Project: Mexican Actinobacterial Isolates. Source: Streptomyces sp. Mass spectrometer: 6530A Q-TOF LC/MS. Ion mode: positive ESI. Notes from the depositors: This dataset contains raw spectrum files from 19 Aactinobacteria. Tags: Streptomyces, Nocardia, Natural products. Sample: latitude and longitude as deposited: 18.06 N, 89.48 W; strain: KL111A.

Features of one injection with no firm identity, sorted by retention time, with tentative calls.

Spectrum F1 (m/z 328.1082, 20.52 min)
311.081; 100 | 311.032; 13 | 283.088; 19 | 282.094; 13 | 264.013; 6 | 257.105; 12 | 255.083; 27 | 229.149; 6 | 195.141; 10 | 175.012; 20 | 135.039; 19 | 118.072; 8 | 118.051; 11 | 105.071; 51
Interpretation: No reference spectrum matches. Ranked ion formulas (unconfirmed): C15H19N3NaO2S+, score 0.11. Losses from the precursor: NH3 to 311.081.

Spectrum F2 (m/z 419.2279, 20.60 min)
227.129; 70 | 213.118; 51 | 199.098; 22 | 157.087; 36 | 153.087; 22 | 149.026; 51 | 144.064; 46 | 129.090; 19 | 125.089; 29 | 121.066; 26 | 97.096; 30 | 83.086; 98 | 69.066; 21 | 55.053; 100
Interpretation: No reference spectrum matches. No confident formula. Fragments with one fitting formula: 83.086 C6H11+, 55.053 C4H7+.

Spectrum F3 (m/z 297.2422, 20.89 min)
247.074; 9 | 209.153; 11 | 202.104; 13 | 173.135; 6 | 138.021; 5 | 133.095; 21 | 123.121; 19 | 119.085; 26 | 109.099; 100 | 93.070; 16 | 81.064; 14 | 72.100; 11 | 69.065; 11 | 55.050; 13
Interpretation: Best ion formula, uncertain: C18H33O3+. A better scan would help confirm this. Much of the strong signal is not assigned to this ion.

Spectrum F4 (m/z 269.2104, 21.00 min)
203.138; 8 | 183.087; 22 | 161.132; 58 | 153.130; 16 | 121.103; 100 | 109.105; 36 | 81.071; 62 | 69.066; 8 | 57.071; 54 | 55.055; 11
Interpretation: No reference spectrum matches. No confident formula. Fragments with one fitting formula: 81.071 C6H9+, 57.071 C4H9+, 55.055 C4H7+.

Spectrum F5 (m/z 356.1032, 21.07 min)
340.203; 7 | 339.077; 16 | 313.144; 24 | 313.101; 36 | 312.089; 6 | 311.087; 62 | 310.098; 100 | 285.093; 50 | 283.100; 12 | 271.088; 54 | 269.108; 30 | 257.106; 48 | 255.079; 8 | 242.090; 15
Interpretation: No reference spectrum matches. Ranked ion formulas (unconfirmed): C18H18N3O3S+, score 0.24. Losses from the precursor: NH3 to 339.077, CH2O2 to 310.098.

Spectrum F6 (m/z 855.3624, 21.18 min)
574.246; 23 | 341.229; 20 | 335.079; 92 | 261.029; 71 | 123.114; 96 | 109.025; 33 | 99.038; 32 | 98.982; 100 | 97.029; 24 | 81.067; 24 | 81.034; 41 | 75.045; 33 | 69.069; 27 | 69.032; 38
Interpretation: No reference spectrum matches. No confident formula. Fragments with one fitting formula: 75.045 C3H7O2+, 69.069 C5H9+.

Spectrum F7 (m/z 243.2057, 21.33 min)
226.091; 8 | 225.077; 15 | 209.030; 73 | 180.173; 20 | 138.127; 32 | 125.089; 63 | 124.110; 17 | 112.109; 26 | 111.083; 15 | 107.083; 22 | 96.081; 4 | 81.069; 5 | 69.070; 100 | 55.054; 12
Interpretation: Best ion formula, uncertain: C13H27N2O2+. A better scan would help confirm this.

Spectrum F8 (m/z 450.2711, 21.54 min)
356.708; 7 | 245.139; 100 C12H21O5+ | 227.126; 38 C12H19O4+ | 212.028; 23 | 171.096; 17 | 143.950; 4 | 125.095; 70 C8H13O+ | 109.916; 4 | 109.098; 21 | 97.098; 21 | 93.072; 47
Interpretation: Best ion formula, uncertain: C21H40NO9+.

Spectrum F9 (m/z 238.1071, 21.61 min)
220.088; 7 | 202.080; 3 | 192.096; 2 | 160.068; 7 | 146.061; 100 C9H8NO+ loss of C3H8O3 | 128.049; 5 C9H6N+ | 122.101; 7 | 119.079; 14 | 57.070; 15 C4H9+
Interpretation: Best ion formula, uncertain: C12H16NO4+.
Candidates for C12H15NO4 [M+H]+, with the chance of each: 0.14 CCOC(=O)C1NCC(O)c2cc(O)ccc21; 0.86 not listed

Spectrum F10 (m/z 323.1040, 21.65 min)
323.104; 3 C18H15N2O4+ precursor | 291.080; 31 | 263.084; 100 C16H11N2O2+ loss of C2H4O2 | 235.085; 12 C15H11N2O+ loss of C3H4O3 | 216.066; 5 C12H10NO3+ | 205.065; 4 | 122.104; 8 | 81.069; 4 C6H9+
Interpretation: [M+H]+ of C18H14N2O4; best candidate, uncertain: COC(=O)c1cc2c([nH]c3ccccc32)c(-c2ccc(CO)o2)n1.
Candidates for C18H14N2O4 [M+H]+, with the chance of each: 0.57 COC(=O)c1cc2c([nH]c3ccccc32)c(-c2ccc(CO)o2)n1; 0.43 not listed

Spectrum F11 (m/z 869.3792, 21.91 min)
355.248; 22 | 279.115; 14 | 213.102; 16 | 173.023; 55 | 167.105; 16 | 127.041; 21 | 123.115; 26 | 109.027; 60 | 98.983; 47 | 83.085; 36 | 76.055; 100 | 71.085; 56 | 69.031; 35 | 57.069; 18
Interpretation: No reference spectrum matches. No confident formula. Fragments with one fitting formula: 83.085 C6H11+, 71.085 C5H11+, 57.069 C4H9+.

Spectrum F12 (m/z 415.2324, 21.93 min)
384.751; 9 | 315.191; 8 C20H27O3+ | 262.184; 16 | 227.115; 9 C8H19O7+ | 202.120; 13 | 125.097; 34 C8H13O+ | 123.109; 5 | 117.060; 26 | 97.102; 100 C7H13+ | 81.069; 42 C6H9+ | 79.056; 41
Interpretation: Best ion formula, uncertain: C21H35O8+. Another ion of the same compound would help confirm this.

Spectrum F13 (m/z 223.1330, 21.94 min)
223.130; 16 C13H19O3+ precursor | 181.122; 100 C11H17O2+ loss of C2H2O | 179.137; 7 | 177.118; 3 | 149.042; 4 | 123.035; 7 | 122.068; 3 | 121.139; 4 | 121.103; 11 C9H13+ | 109.956; 5 | 107.048; 6 C7H7O+ | 79.050; 5 | 71.084; 4 C5H11+ | 69.036; 4
Interpretation: Best ion formula, uncertain: C13H19O3+.

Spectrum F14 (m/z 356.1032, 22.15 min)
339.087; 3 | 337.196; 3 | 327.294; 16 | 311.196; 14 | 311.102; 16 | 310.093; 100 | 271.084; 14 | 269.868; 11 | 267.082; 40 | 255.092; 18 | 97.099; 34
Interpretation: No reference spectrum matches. Ranked ion formulas (unconfirmed): C21H14N3O3+, score 0.12. Fragments with one fitting formula: 97.099 C7H13+.

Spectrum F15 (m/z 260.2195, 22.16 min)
242.207; 18 | 219.042; 24 | 199.169; 31 C12H23O2+ loss of C2H7NO | 123.082; 55 | 106.088; 100 | 70.066; 99 C4H8N+ | 69.070; 79 C5H9+
Interpretation: Best ion formula, uncertain: C14H30NO3+.

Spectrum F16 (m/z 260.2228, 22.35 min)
199.158; 11 | 106.088; 100 C4H12NO2+ | 104.045; 7 | 88.104; 3 | 88.072; 46 | 85.106; 5 | 67.053; 31 C5H7+ | 62.059; 17 C2H8NO+ | 57.070; 23 C4H9+
Interpretation: C14H30NO3+; most likely C14H29NO3 as [M+H]+. No structure assigned. Class: Fatty Acyls. A better scan would help confirm this.
Candidates for C14H29NO3 [M+H]+, with the chance of each: 0.25 N,N-bis(2-hydroxyethyl)decanamide, CCCCCCCCCC(=O)N(CCO)CCO; 0.09 2-(2-hydroxyethylamino)ethyl decanoate, CCCCCCCCCC(=O)OCCNCCO; 0.66 not listed

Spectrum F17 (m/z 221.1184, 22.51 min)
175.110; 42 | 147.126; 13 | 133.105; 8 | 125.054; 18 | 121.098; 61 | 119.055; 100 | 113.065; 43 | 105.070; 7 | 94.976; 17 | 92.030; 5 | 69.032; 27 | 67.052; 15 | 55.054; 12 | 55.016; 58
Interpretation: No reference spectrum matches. No confident formula. Fragments with one fitting formula: 55.054 C4H7+.

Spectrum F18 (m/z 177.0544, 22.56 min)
150.045; 6 | 149.023; 100 C8H5O3+ loss of C2H4 | 121.095; 4 | 99.934; 8 | 95.010; 13 | 67.054; 3
Interpretation: Best ion formula, uncertain: C10H9O3+.
Candidates for C10H10O4 [M+H-H2O]+, with the chance of each: 0.20 Monoethyl phthalate, CCOC(=O)c1ccccc1C(=O)O; 0.80 not listed

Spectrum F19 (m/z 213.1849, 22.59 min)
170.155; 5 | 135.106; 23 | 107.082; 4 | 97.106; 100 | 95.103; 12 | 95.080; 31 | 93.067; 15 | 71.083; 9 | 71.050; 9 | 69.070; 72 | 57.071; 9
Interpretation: Best ion formula, uncertain: C13H25O2+. Much of the strong signal is not assigned to this ion.

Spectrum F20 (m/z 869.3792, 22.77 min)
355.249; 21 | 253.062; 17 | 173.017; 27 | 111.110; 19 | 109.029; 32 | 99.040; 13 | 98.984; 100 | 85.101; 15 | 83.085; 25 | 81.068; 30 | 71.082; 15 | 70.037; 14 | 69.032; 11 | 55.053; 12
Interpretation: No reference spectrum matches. No confident formula. Fragments with one fitting formula: 85.101 C6H13+, 83.085 C6H11+, 55.053 C4H7+.

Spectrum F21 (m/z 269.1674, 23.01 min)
205.152; 21 | 122.093; 12 | 105.069; 100 C8H9+ | 99.079; 10 C6H11O+ | 79.055; 6 C6H7+ | 69.069; 4 C5H9+
Interpretation: Tentatively 1,3-Diphenethylurea, O=C(NCCc1ccccc1)NCCc1ccccc1 or a related isomer (C17H20N2O, [M+H]+). Class: Benzene and substituted derivatives.
Candidates for C17H20N2O [M+H]+, with the chance of each: 0.27 1,3-Diphenethylurea, O=C(NCCc1ccccc1)NCCc1ccccc1; 0.73 not listed

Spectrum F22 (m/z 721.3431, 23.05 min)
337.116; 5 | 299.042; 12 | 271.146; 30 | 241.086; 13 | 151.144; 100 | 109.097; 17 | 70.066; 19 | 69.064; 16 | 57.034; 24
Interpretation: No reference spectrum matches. No confident formula. Fragments with one fitting formula: 70.066 C4H8N+, 57.034 C3H5O+. Commonly read as 70.066 (proline immonium), though other structures fit.

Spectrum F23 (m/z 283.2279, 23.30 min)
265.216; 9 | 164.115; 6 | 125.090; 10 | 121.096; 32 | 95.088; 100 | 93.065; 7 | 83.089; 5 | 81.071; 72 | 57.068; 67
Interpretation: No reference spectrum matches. No confident formula. Fragments with one fitting formula: 81.071 C6H9+, 57.068 C4H9+.

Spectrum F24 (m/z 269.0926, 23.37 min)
237.064; 18 C14H9N2O2+ loss of CH4O | 211.150; 2 | 209.070; 100 C13H9N2O+ loss of C2H4O2 | 181.076; 11 C12H9N2+ loss of C3H4O3 | 154.063; 11 C11H8N+ | 133.821; 2 | 121.100; 7 | 119.082; 12 | 77.036; 7 | 59.048; 10 C3H7O+ | 57.069; 4
Interpretation: C15H13N2O3+; most likely C15H12N2O3 as [M+H]+. No structure assigned.

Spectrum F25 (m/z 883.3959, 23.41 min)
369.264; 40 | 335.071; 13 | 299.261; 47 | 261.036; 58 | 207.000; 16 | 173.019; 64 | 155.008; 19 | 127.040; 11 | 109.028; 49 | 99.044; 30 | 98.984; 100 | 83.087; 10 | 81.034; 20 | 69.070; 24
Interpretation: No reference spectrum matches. No confident formula. Fragments with one fitting formula: 69.070 C5H9+.

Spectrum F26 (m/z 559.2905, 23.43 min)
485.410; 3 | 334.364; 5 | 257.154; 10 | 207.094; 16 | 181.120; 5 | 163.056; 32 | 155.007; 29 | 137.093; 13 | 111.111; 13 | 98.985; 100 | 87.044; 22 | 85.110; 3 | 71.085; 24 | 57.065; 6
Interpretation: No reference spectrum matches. No confident formula. Fragments with one fitting formula: 87.044 C4H7O2+, 71.085 C5H11+.

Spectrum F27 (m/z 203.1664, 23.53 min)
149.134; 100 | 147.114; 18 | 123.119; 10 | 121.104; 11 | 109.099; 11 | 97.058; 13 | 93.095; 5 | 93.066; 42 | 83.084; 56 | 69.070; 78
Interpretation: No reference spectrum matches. No confident formula. Losses from the precursor: 3 H2O to 149.134. Fragments with one fitting formula: 69.070 C5H9+.

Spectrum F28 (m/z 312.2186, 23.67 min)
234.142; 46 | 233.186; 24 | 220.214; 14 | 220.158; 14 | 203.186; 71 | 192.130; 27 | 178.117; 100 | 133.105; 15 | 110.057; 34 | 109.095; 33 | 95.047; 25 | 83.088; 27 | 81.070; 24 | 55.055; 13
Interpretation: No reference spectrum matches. No confident formula. Fragments with one fitting formula: 55.055 C4H7+.

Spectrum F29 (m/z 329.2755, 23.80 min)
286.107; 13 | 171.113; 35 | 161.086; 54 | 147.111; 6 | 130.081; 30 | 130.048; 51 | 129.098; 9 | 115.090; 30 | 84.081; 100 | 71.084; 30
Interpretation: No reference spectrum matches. No confident formula. Fragments with one fitting formula: 147.111 C6H15N2O2+, 84.081 C5H10N+, 71.084 C5H11+. Commonly read as 84.081 (lysine or pipecolate immonium), though other structures fit.
